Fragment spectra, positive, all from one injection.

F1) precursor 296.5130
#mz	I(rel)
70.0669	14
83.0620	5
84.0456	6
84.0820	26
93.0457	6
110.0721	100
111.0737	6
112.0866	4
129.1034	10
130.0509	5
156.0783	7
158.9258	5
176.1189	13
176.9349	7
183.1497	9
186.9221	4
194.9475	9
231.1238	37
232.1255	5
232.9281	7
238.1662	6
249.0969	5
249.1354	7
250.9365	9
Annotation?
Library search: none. Formula: undetermined. Small ions: 93.0457 C5H5N2+. RT 13 s.

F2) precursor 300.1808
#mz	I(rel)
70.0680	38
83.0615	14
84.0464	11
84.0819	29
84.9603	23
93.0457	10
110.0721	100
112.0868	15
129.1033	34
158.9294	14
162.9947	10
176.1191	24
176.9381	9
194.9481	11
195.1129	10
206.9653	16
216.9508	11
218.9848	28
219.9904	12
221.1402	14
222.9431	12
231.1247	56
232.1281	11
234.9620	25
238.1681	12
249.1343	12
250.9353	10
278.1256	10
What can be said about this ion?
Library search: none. Formula: undetermined. Small ions: 129.1033 C6H13N2O+, 110.0721 C5H8N3+, 93.0457 C5H5N2+, 84.0819 C5H10N+, 83.0615 C4H7N2+. RT 13 s.

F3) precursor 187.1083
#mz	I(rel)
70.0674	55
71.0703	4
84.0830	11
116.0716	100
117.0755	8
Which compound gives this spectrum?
Best ion formula, uncertain: C8H15N2O3+. This ion alone may not settle the call. RT 15 s.
Annotated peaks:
- m/z 116.0716 C5H10NO2+ loss of C3H5NO

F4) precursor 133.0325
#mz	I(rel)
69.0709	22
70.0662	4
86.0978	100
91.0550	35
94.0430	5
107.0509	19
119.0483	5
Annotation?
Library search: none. Formula: undetermined. Small ions: 69.0709 C5H9+. RT 23 s.

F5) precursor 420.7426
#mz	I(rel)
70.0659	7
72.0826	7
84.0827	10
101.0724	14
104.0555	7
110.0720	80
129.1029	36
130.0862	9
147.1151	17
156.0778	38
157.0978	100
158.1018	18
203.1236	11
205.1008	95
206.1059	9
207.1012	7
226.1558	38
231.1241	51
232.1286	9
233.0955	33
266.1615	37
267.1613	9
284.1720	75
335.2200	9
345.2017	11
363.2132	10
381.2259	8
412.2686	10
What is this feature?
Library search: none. Formula: undetermined. Small ions: 157.0978 C7H13N2O2+, 156.0778 C6H10N3O2+, 129.1029 C6H13N2O+, 110.0720 C5H8N3+, 70.0659 C4H8N+. RT 38 s.

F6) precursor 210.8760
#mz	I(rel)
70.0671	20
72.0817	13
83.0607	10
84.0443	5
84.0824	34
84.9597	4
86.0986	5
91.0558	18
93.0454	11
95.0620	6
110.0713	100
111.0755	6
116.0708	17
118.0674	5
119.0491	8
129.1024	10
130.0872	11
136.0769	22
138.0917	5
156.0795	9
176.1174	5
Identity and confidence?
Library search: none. Formula: undetermined. RT 39 s.

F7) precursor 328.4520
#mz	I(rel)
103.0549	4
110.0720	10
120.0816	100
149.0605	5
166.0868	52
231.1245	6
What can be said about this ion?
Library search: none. Formula: undetermined. Small ions: 120.0816 C8H10N+, 110.0720 C5H8N3+. RT 40 s.

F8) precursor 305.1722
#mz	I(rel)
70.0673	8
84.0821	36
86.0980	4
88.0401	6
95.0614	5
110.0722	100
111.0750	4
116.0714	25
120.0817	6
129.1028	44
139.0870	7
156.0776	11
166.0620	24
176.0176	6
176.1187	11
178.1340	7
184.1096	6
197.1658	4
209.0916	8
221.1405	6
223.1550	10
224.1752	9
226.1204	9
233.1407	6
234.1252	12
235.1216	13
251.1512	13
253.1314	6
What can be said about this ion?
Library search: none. Formula: undetermined. Small ions: 156.0776 C6H10N3O2+, 129.1028 C6H13N2O+, 116.0714 C5H10NO2+, 110.0722 C5H8N3+, 95.0614 C5H7N2+, 88.0401 C3H6NO2+. RT 43 s.

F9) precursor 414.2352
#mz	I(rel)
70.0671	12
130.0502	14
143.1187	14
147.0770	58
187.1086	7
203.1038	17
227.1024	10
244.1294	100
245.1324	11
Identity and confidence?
Ion C18H32N5O6+, likely [M+H]+ of C18H31N5O6; structure open. RT 44 s.

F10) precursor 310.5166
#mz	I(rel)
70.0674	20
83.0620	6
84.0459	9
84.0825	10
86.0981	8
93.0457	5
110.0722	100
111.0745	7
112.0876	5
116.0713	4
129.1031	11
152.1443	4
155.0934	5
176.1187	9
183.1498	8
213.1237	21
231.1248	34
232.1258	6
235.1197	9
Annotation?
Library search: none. Formula: undetermined. Small ions: 110.0722 C5H8N3+. RT 44 s.

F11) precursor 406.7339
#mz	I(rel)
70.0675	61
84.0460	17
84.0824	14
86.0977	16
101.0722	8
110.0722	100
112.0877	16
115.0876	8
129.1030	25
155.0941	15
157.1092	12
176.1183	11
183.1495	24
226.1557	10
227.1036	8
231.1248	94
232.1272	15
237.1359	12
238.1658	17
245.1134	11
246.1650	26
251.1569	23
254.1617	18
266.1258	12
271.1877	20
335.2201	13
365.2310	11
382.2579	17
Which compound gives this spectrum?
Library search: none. Formula: undetermined. Small ions: 157.1092 C6H13N4O+, 129.1030 C6H13N2O+, 115.0876 C5H11N2O+, 112.0877 C5H10N3+, 110.0722 C5H8N3+. RT 46 s.

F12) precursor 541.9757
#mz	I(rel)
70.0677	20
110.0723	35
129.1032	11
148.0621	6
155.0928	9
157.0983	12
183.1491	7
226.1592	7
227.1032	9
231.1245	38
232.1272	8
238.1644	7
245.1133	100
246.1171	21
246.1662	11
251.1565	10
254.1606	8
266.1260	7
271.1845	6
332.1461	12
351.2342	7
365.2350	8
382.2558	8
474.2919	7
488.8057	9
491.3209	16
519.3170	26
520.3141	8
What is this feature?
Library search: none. Formula: undetermined. Small ions: 157.0983 C7H13N2O2+, 129.1032 C6H13N2O+. RT 48 s.

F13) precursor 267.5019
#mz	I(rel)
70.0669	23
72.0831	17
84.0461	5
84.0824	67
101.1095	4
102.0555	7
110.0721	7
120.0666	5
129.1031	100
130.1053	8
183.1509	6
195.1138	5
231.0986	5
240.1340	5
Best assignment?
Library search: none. Formula: undetermined. RT 48 s.

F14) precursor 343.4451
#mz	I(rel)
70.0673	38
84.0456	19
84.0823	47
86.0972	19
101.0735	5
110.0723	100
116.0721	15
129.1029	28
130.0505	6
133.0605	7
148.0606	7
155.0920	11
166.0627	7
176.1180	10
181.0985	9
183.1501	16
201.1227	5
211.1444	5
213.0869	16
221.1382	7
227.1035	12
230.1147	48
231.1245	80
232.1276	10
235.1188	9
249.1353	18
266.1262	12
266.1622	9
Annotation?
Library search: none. Formula: undetermined. Small ions: 130.0505 C5H8NO3+, 129.1029 C6H13N2O+, 86.0972 C5H12N+. RT 48 s.

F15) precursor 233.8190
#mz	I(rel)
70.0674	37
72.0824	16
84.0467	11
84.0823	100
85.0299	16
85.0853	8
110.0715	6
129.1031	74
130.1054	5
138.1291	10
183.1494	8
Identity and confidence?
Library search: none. Formula: undetermined. RT 49 s.

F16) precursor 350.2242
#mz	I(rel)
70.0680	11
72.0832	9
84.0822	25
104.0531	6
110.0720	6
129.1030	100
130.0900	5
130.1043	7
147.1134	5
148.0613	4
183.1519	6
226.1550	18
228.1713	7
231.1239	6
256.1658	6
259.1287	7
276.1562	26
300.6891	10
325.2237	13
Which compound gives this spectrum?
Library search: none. Formula: undetermined. Small ions: 147.1134 C6H15N2O2+, 129.1030 C6H13N2O+, 110.0720 C5H8N3+. RT 50 s.

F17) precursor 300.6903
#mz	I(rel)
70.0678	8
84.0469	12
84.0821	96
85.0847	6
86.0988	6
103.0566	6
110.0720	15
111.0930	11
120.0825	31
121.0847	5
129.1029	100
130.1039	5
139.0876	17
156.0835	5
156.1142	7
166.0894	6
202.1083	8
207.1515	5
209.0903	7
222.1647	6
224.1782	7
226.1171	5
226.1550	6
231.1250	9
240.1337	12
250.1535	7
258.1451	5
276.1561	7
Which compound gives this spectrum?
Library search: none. Formula: undetermined. RT 50 s.

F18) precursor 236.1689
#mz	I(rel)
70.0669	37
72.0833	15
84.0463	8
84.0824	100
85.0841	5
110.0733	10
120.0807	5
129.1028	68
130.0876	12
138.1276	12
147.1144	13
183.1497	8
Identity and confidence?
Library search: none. Formula: undetermined. RT 51 s.

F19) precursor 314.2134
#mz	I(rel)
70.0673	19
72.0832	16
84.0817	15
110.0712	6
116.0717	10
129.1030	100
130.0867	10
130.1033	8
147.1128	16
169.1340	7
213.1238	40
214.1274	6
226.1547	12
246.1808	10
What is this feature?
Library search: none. Formula: undetermined. Small ions: 116.0717 C5H10NO2+, 84.0817 C5H10N+. RT 51 s.

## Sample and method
Source given for the study: food metagenome
MS platform: maXis
Preparation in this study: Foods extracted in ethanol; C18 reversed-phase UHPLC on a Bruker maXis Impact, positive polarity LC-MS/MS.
Study design: Untargeted LC-MS/MS metabolomics of simple and complex foods extracted in ethanol, part of a global food survey (plate 1). Samples were run at different dilutions alongside solvent blanks and standard mixes.
Sample metadata: method: C18 RP-UHPLC, positive mode, maXis Impact; dose: 10x dilution; extract: ethanol; material: food
Title: FOOD Project - Plate 1
MassIVE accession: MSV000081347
